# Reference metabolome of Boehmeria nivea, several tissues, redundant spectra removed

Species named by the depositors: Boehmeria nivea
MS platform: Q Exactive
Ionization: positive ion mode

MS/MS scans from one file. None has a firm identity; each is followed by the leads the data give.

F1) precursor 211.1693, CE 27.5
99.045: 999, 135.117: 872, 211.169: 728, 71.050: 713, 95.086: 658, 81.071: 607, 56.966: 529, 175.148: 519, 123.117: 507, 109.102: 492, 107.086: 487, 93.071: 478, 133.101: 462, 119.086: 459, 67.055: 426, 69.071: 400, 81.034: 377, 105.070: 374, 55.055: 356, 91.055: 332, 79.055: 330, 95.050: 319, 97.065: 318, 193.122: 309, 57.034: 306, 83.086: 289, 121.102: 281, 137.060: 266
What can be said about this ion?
C13H23O2+; most likely C13H22O2 as [M+H]+. No structure assigned. Confidence 0.79.
Annotated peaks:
55.055: C4H7+
57.034: C3H5O+
67.055: C5H7+
69.071: C5H9+
71.050: C4H7O+
79.055: C6H7+
81.034: C5H5O+
81.071: C6H9+
83.086: C6H11+
91.055: C7H7+
93.071: C7H9+
95.050: C6H7O+
95.086: C7H11+
97.065: C6H9O+
99.045: C5H7O2+
105.070: C8H9+
107.086: C8H11+
109.102: C8H13+
121.102: C9H13+ loss of C4H10O2
123.117: C9H15+ loss of C4H8O2
133.101: C10H13+ loss of C3H10O2
135.117: C10H15+ loss of C3H8O2
175.148: C13H19+ loss of 2 H2O
211.169: C13H23O2+ precursor

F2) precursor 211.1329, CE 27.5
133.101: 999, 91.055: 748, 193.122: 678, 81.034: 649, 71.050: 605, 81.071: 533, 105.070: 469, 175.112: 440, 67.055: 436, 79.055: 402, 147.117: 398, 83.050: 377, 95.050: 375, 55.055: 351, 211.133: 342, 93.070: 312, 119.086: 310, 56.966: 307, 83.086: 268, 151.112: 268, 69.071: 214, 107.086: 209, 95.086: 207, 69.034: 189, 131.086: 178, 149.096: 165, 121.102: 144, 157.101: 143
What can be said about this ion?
Losses from the precursor: H2O to 193.122, 2 H2O to 175.112, C2H4O2 to 151.112, CH2O2 + H2O to 147.117. Fragments with one fitting formula: 151.112 C10H15O+, 149.096 C10H13O+, 147.117 C11H15+, 133.101 C10H13+, 121.102 C9H13+, 119.086 C9H11+, 107.086 C8H11+, 105.070 C8H9+, 95.086 C7H11+, 95.050 C6H7O+, 93.070 C7H9+, 91.055 C7H7+, 83.086 C6H11+, 83.050 C5H7O+, 81.071 C6H9+, 81.034 C5H5O+, 79.055 C6H7+.

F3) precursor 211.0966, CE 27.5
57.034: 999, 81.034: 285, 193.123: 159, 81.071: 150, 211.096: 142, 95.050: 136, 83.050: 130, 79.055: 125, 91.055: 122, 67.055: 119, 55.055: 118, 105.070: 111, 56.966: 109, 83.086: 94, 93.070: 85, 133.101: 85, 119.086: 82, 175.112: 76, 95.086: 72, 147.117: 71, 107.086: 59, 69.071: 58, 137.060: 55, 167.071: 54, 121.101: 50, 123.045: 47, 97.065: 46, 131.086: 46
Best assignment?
C11H15O4+; most likely C11H14O4 as [M+H]+. No structure assigned. Confidence 0.82.
Annotated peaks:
55.055: C4H7+
57.034: C3H5O+
67.055: C5H7+
69.071: C5H9+
79.055: C6H7+
81.034: C5H5O+
81.071: C6H9+
83.050: C5H7O+
83.086: C6H11+
91.055: C7H7+
93.070: C7H9+
95.050: C6H7O+
95.086: C7H11+
97.065: C6H9O+
105.070: C8H9+
107.086: C8H11+
119.086: C9H11+ loss of C2H4O4
121.101: C9H13+ loss of C2H2O4
123.045: C7H7O2+ loss of C4H8O2
131.086: C10H11+ loss of CH4O4
133.101: C10H13+ loss of CH2O4
137.060: C8H9O2+ loss of C3H6O2
167.071: C9H11O3+ loss of C2H4O
211.096: C11H15O4+ precursor

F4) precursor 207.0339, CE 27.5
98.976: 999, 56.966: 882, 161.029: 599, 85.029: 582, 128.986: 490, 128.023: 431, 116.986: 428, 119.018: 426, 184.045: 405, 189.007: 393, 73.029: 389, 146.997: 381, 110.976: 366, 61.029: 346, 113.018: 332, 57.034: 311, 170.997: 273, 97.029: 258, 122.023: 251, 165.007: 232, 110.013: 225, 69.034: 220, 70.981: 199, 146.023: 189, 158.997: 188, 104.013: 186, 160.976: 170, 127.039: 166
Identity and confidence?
Losses from the precursor: CH2O2 to 161.029, C6H6 to 128.986. Fragments with one fitting formula: 127.039 C6H7O3+, 97.029 C5H5O2+, 85.029 C4H5O2+, 73.029 C3H5O2+.

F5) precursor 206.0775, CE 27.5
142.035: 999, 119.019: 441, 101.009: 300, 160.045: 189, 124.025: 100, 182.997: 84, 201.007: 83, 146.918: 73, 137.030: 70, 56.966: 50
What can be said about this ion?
Reads as magnesium adduct ion (MgC8H12N3O2+). Confidence 0.63.

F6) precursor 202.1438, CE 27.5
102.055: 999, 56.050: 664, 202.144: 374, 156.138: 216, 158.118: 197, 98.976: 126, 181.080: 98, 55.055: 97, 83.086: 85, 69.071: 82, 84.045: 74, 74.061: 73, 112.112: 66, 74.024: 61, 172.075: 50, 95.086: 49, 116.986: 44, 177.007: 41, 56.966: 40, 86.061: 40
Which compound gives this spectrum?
C10H20NO3+; most likely C10H19NO3 as [M+H]+. No structure assigned. Likely class: Carboxylic acids and derivatives. Confidence 0.84.
Annotated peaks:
55.055: C4H7+
56.050: C3H6N+
69.071: C5H9+
74.024: C2H4NO2+
74.061: C3H8NO+
83.086: C6H11+
84.045: C4H6NO+
86.061: C4H8NO+
95.086: C7H11+
102.055: C4H8NO2+
112.112: C7H14N+ loss of C3H6O3
156.138: C9H18NO+ loss of CH2O2
158.118: C8H16NO2+ loss of C2H4O
202.144: C10H20NO3+ precursor

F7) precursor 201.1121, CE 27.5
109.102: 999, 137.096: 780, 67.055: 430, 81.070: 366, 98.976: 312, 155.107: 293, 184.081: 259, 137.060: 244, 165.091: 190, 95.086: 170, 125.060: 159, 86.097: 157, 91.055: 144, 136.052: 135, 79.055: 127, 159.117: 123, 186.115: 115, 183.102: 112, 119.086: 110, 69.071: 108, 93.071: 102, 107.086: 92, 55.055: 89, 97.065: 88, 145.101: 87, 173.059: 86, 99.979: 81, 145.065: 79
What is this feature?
Losses from the precursor: H2O to 183.102, 2 H2O to 165.091, CH2O2 to 155.107, CH2O2 + H2O to 137.096. Fragments with one fitting formula: 155.107 C9H15O2+, 137.096 C9H13O+, 125.060 C7H9O2+, 109.102 C8H13+, 107.086 C8H11+, 97.065 C6H9O+, 95.086 C7H11+, 93.071 C7H9+, 81.070 C6H9+, 79.055 C6H7+, 69.071 C5H9+.

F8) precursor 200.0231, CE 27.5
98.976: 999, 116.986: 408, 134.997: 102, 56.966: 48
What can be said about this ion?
Reads as inorganic or metal-containing ion. Confidence 0.80.

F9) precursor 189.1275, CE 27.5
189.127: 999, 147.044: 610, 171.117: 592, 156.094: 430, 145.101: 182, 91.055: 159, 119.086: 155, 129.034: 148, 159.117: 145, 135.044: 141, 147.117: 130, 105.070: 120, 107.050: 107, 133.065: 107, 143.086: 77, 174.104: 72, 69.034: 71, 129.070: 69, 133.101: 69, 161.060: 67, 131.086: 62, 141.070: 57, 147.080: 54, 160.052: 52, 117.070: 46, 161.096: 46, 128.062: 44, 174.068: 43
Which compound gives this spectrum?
Composition C13H17O+; not identified further. Confidence 1.00.
Annotated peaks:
69.034: C4H5O+
91.055: C7H7+ loss of C6H10O
105.070: C8H9+ loss of C5H8O
107.050: C7H7O+ loss of C6H10
117.070: C9H9+ loss of C4H8O
119.086: C9H11+ loss of C4H6O
129.070: C10H9+ loss of C3H8O
131.086: C10H11+ loss of C3H6O
133.065: C9H9O+ loss of C4H8
133.101: C10H13+ loss of C3H4O
141.070: C11H9+ loss of C2H8O
143.086: C11H11+ loss of C2H6O
145.101: C11H13+ loss of C2H4O
147.080: C10H11O+ loss of C3H6
147.117: C11H15+ loss of C2H2O
156.094: C12H12+•
159.117: C12H15+ loss of CH2O
161.096: C11H13O+ loss of C2H4
171.117: C13H15+ loss of H2O
174.104: C12H14O+•
189.127: C13H17O+ precursor

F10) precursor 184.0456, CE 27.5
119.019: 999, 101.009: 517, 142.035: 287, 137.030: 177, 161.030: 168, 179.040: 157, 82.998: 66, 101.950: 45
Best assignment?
Reads as magnesium adduct ion (MgC6H10NO4+). Confidence 0.63.

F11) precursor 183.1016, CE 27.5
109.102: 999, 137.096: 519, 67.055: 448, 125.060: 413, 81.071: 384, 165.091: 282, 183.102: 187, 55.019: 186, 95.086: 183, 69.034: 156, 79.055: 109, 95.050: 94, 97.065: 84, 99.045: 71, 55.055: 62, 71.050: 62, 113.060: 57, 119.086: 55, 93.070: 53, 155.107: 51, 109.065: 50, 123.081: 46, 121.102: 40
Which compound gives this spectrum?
C10H15O3+; most likely C10H14O3 as [M+H]+. No structure assigned. Confidence 0.76.
Annotated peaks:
55.019: C3H3O+
55.055: C4H7+
67.055: C5H7+
69.034: C4H5O+
71.050: C4H7O+
79.055: C6H7+
81.071: C6H9+
93.070: C7H9+ loss of C3H6O3
95.050: C6H7O+ loss of C4H8O2
95.086: C7H11+ loss of C3H4O3
97.065: C6H9O+ loss of C4H6O2
99.045: C5H7O2+ loss of C5H8O
109.065: C7H9O+ loss of C3H6O2
109.102: C8H13+ loss of C2H2O3
113.060: C6H9O2+ loss of C4H6O
119.086: C9H11+ loss of CH2O2 + H2O
121.102: C9H13+ loss of CH2O3
123.081: C8H11O+ loss of C2H4O2
125.060: C7H9O2+ loss of C3H6O
137.096: C9H13O+ loss of CH2O2
155.107: C9H15O2+ loss of CO
165.091: C10H13O2+ loss of H2O
183.102: C10H15O3+ precursor

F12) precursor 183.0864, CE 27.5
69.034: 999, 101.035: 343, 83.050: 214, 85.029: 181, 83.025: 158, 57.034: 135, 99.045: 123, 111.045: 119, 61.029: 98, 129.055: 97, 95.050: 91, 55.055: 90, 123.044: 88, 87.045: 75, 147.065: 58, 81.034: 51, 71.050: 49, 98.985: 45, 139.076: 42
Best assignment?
Likely Mannitol, OCC(O)C(O)C(O)C(O)CO or a close isomer (C6H14O6, [M+H]+). Confidence 0.87.
Possible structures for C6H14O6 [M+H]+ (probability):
Mannitol, OCC(O)C(O)C(O)C(O)CO: 0.87
not listed: 0.13
Annotated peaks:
55.055: C4H7+
57.034: C3H5O+
61.029: C2H5O2+
69.034: C4H5O+
71.050: C4H7O+
81.034: C5H5O+
83.050: C5H7O+
85.029: C4H5O2+ loss of C2H10O4
87.045: C4H7O2+ loss of C2H8O4
99.045: C5H7O2+ loss of CH8O4
111.045: C6H7O2+ loss of H8O4
129.055: C6H9O3+ loss of 3 H2O
147.065: C6H11O4+ loss of 2 H2O

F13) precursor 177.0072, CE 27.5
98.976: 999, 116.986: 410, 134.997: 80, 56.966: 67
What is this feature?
Reads as calcium adduct ion (CaC4H9O5+). Confidence 0.76.

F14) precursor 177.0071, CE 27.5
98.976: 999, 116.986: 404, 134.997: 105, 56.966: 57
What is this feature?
Reads as calcium adduct ion (CaC4H9O5+). Confidence 0.76.

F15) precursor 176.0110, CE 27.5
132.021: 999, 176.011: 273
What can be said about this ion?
Losses from the precursor: CO2 to 132.021. Ranked ion formulas (unconfirmed): C6H7ClNO3+ 0.37.

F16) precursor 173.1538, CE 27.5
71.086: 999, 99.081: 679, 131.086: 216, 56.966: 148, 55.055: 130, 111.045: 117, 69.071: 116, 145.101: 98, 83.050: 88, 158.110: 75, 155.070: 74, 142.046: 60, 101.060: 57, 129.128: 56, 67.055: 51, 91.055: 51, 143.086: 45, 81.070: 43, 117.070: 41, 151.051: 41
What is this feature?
C10H21O2+; most likely C10H20O2 as [M+H]+. No structure assigned. Confidence 0.86.
Annotated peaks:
55.055: C4H7+
67.055: C5H7+
69.071: C5H9+
71.086: C5H11+
81.070: C6H9+ loss of C4H12O2
83.050: C5H7O+ loss of C5H14O
99.081: C6H11O+ loss of C4H10O
101.060: C5H9O2+ loss of C5H12
129.128: C8H17O+ loss of C2H4O

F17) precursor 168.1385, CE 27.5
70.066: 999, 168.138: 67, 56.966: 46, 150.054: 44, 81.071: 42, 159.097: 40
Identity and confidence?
C10H18NO+; most likely C10H17NO as [M+H]+. No structure assigned. Confidence 0.76.
Annotated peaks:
70.066: C4H8N+ loss of C6H10O
81.071: C6H9+ loss of C4H9NO
168.138: C10H18NO+ precursor

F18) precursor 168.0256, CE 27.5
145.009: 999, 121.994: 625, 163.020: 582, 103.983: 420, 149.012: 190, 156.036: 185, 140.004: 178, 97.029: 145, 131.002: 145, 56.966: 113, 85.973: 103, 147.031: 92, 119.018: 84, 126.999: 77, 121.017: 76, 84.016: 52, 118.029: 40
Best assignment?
Reads as magnesium adduct ion (MgC4H6N3O3+). Confidence 0.55.

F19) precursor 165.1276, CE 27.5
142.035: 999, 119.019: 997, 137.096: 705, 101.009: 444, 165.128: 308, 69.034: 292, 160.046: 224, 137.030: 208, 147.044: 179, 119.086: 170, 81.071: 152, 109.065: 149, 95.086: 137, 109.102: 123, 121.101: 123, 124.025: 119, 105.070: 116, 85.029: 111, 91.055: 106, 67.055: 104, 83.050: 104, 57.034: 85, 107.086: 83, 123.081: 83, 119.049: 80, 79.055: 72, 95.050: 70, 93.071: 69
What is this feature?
Composition C11H17O+; not identified further. Some main peaks are unassigned, so the spectrum may be mixed.
